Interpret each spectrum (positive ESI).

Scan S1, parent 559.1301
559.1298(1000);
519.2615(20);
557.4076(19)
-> Best ion formula, uncertain: C26H25ClN6NaO3S+. A better scan would help confirm this. RT 6.1 min.

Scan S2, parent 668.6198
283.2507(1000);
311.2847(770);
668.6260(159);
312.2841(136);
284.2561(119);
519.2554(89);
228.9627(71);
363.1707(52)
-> Best ion formula, uncertain: C41H82NO5+. This spectrum alone may not be enough to confirm it. RT 6.2 min.

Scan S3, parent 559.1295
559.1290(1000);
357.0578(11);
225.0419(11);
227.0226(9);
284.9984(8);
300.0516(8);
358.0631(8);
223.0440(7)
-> Best ion formula, uncertain: C26H25ClN6NaO3S+. A better scan would help confirm this. RT 6.2 min.
Candidates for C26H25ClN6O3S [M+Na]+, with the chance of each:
N#CCCN(C1CCCC1)S(=O)(=O)c1ccc(Nc2ncc3c(n2)-c2ccc(Cl)cc2NC(=O)C3)cc1 (0.08)
[C-]#[N+]CCN(C1CCCC1)S(=O)(=O)c1ccc(Nc2ncc3c(n2)-c2ccc(Cl)cc2NC(=O)C3)cc1 (0.03)
not listed (0.89)

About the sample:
MS platform: impact HD
Run type: pooled QC
Data set: Human Skin Microbiome Isolates
Keywords: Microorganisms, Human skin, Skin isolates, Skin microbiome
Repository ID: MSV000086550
